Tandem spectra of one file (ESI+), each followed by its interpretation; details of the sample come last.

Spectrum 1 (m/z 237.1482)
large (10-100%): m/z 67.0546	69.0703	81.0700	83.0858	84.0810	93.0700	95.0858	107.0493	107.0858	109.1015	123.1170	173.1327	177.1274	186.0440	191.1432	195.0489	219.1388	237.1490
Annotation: Mass differences fit H2O to 219.1388, CH2O2 to 191.1432, C2H4O2 to 177.1274, CH2O2 + H2O to 173.1327. Fragments with one fitting formula: 95.0858 C7H11+, 84.0810 C5H10N+, 69.0703 C5H9+. Formula: undetermined. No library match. RT = 3.0 min

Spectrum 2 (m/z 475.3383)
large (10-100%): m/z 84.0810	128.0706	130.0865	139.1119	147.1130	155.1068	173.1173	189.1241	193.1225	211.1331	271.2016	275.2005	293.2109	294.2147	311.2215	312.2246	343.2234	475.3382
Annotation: Ion formula probably C24H47N2O7+. Estimated probability 0.59. RT = 3.0 min

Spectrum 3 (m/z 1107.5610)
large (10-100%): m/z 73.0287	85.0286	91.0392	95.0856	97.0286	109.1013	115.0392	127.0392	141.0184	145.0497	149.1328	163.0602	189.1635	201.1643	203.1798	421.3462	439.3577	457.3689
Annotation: Main product ions: 439.3577 C30H47O2+, 421.3462 C30H45O+, 141.0184 C6H5O4+, 85.0286 C4H5O2+. [M+H]+ of C53H86O24; a weak lead is CC1(C)CC2C3=CCC4C5(C)CCC(OC6OC(C(=O)O)C(O)C(O)C6OC6OC(CO)C(O)C(O)C6OC6OC(CO)C(O)C(O)C6O)C(C)(CO)C5CCC4(C)C3(C)CCC2(C)C(OC2OCC(O)C(O)C2O)C1O or something close to it. Likely class: Prenol lipids. Estimated probability 0.53. RT = 3.0 min.
Ranked candidates for C53H86O24 [M+H]+: 0.30 Soyasaponin A2, CC1(C)CC2C3=CCC4C5(C)CCC(OC6OC(C(=O)O)C(O)C(O)C6OC6OC(CO)C(O)C(O)C6O)C(C)(CO)C5CCC4(C)C3(C)CCC2(C)C(OC2OCC(O)C(OC3OC(CO)C(O)C(O)C3O)C2O)C1O; 0.12 CC1(C)CC2C3=CCC4C5(C)CCC(OC6OC(C(=O)O)C(O)C(O)C6OC6OC(CO)C(O)C(O)C6O)C(C)(CO)C5CCC4(C)C3(C)CCC2(C)C(OC2OCC(O)C(O)C2OC2OC(CO)C(O)C(O)C2O)C1O; 0.06 CC1(C)CC2C3=CCC4C5(C)CCC(OC6OC(C(=O)O)C(O)C(O)C6OC6OC(CO)C(O)C(O)C6OC6OC(CO)C(O)C(O)C6O)C(C)(CO)C5CCC4(C)C3(C)CCC2(C)C(OC2OCC(O)C(O)C2O)C1O; 0.06 CC1(C)CC(O)C2(CO)C(O)CC3(C)C(=CCC4C5(C)CCC(OC6OC(C(=O)O)C(O)C(OC7OCC(O)C(O)C7OC7OC(CO)C(O)C(O)C7O)C6OC6OC(CO)C(O)C(O)C6O)C(C)(C)C5CCC43C)C2C1; 0.46 none of these

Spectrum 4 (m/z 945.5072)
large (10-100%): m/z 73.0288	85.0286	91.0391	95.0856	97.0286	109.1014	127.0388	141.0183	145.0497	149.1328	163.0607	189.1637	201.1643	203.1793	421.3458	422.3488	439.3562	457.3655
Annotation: Likely formula C47H76O19 ([M+H]+, ion C47H77O19+). This scan alone may not settle the call. Estimated probability 0.89. RT = 3.0 min.
Ranked candidates for C47H76O19 [M+H]+: 0.12 Kudzusaponin SA2, CC1(C)CC2C3=CCC4C5(C)CCC(OC6OC(C(=O)O)C(O)C(O)C6OC6OC(CO)C(O)C(O)C6O)C(C)(CO)C5CCC4(C)C3(C)CCC2(C)C(OC2OCC(O)C(O)C2O)C1O; 0.88 none of these

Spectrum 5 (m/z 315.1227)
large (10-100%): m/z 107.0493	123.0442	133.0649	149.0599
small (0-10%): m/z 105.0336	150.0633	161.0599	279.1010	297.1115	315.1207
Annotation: Likely formula C18H18O5 ([M+H]+, ion C18H19O5+). Likely class: Furanoid lignans. Estimated probability 0.99. RT = 3.0 min.
Ranked candidates for C18H18O5 [M+H]+: 0.23 4-Hydroxyenterolactone, O=C1OCC(Cc2cccc(O)c2)C1Cc1ccc(O)c(O)c1; 0.20 4'-Hydroxyenterolactone, O=C1OCC(Cc2ccc(O)c(O)c2)C1Cc1cccc(O)c1; 0.06 5-Hydroxyenterolactone, O=C1OCC(Cc2cccc(O)c2)C1Cc1cc(O)cc(O)c1; 0.05 2'-Hydroxyenterolactone, O=C1OCC(Cc2cccc(O)c2O)C1Cc1cccc(O)c1; 0.46 none of these

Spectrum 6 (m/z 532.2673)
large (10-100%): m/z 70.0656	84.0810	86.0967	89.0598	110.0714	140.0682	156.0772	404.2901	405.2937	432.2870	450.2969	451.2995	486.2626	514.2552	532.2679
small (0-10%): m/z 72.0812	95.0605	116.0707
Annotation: Mass differences fit H2O to 514.2552, CH2O2 to 486.2626. Fragments with one fitting formula: 86.0967 C5H12N+, 84.0810 C5H10N+, 70.0656 C4H8N+. Formula candidates: C28H39KN5O3+ (score 0.46, explains 98%). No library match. RT = 3.0 min

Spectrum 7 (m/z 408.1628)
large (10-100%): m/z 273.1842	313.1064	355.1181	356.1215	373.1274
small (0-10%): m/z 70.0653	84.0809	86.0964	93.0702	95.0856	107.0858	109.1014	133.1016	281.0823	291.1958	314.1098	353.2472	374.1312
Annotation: Mass differences fit H2O + NH3 to 373.1274. Likely formula C20H22O8 ([M+NH4]+, ion C20H26NO8+). Estimated probability 0.71. RT = 3.0 min.
Ranked candidates for C20H22O8 [M+NH4]+: 0.43 COc1cc(CCC(=O)O)cc(-c2cc(CCC(=O)O)cc(OC)c2O)c1O; 0.05 COc1ccc(-c2c(C(=O)O)cc(OC)c(OC)c2OC)c(CCC(=O)O)c1; 0.52 none of these

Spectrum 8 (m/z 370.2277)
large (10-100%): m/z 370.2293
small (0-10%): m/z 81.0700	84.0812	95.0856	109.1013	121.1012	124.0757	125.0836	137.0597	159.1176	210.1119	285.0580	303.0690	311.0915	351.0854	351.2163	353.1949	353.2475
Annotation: Fragments with one fitting formula: 159.1176 C12H15+, 95.0856 C7H11+, 81.0700 C6H9+. Formula: undetermined. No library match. RT = 3.1 min

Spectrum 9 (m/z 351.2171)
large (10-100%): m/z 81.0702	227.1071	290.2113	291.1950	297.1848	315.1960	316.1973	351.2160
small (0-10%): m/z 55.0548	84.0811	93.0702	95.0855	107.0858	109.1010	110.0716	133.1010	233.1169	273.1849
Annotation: Mass differences fit 2 H2O to 315.1960, 3 H2O to 297.1848, C2H4O2 to 291.1950. Likely formula C20H30O5 ([M+H]+, ion C20H31O5+). RT = 3.1 min

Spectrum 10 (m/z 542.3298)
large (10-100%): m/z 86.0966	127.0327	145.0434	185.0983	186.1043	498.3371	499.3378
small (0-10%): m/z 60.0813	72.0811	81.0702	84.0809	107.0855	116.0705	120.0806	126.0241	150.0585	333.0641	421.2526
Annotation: Fragments with one fitting formula: 86.0966 C5H12N+, 60.0813 C3H10N+. Formula: undetermined. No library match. RT = 3.1 min

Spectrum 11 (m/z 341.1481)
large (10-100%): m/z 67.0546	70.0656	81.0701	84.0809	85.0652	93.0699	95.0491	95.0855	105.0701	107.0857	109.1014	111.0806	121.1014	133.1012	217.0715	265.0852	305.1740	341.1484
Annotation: Ion formula probably C17H22N2NaO4+. This ion alone may not settle the call. Estimated probability 0.73. RT = 3.1 min

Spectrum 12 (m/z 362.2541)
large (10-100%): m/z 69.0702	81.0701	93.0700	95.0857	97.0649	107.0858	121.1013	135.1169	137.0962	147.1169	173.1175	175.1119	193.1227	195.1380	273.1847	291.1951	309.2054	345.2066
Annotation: [M+NH4]+ of C18H32O6; a weak lead is delta14-9-PhytoF, CCC(O)C=CC(O)C1CC(O)C(CCCCCCCC(=O)O)O1 or something close to it. Estimated probability 0.57. RT = 3.1 min.
Ranked candidates for C18H32O6 [M+NH4]+: 0.13 delta14-10-PhytoF, CCC(O)C=CC1OC(C(O)CCCCCCCC(=O)O)CC1O; 0.09 delta14-9-PhytoF, CCC(O)C=CC(O)C1CC(O)C(CCCCCCCC(=O)O)O1; 0.04 delta10-13-PhytoF, CCC1OC(C(O)C=CC(O)CCCCCCCC(=O)O)CC1O; 0.04 FA 18:2+4O, CCC(O)C1CC(O)C(C=CC(O)CCCCCCCC(=O)O)O1; 0.70 none of these

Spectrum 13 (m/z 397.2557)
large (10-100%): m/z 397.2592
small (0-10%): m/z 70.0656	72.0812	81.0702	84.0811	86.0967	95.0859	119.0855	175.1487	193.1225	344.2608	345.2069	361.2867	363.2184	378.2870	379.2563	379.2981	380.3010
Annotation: Fragments with one fitting formula: 95.0859 C7H11+, 72.0812 C4H10N+, 70.0656 C4H8N+. Formula: undetermined. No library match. RT = 3.1 min

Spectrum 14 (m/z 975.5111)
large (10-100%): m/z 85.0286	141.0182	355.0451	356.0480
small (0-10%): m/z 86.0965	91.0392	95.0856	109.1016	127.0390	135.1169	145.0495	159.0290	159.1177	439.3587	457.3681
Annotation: Fragments with one fitting formula: 95.0856 C7H11+, 85.0286 C4H5O2+. Formula: undetermined. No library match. RT = 3.1 min

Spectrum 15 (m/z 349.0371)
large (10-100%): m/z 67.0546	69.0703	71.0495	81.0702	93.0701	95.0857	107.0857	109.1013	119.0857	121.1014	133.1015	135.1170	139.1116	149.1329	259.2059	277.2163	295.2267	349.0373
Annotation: Fragments with one fitting formula: 135.1170 C10H15+, 95.0857 C7H11+, 81.0702 C6H9+. Formula: undetermined. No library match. RT = 3.1 min

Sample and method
Species: Mus musculus
Mass spectrometer: Q Exactive
Strain: C57BL/6N
Method: C18 UHPLC, Q Exactive, positive mode
Material: feces
Dataset: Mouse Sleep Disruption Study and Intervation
